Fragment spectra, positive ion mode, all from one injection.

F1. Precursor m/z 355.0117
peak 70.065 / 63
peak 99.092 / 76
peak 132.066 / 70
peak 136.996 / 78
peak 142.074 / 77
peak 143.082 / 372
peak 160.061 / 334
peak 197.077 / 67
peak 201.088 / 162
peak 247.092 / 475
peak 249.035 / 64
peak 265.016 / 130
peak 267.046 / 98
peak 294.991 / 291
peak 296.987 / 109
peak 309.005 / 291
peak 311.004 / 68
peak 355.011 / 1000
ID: Precursor loses CH2O2 to 309.005, C2H4O2 to 294.991. By mass alone: 143.082 C6H11N2O2+, 132.066 C5H10NO3+, 99.092 C5H11N2+, 70.065 C4H8N+. Elutes at 41 s.

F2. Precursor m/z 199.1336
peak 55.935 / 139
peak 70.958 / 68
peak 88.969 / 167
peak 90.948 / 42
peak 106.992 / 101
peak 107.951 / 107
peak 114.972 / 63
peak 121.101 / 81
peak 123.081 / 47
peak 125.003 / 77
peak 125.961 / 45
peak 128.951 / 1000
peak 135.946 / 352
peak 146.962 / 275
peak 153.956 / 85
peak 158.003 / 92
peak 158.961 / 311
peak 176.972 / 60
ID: Ion formula probably C11H19O3+. This spectrum alone may not be enough to confirm it. Some main peaks are unassigned, so the spectrum may be mixed. Elutes at 175 s.

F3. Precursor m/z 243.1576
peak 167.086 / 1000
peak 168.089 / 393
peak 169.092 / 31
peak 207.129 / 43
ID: Ion formula probably C16H20NO+. The selected precursor is its M+1 isotope peak. Confidence 0.68. Elutes at 200 s.

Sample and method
Species: Homo sapiens
Instrument: Q Exactive
Study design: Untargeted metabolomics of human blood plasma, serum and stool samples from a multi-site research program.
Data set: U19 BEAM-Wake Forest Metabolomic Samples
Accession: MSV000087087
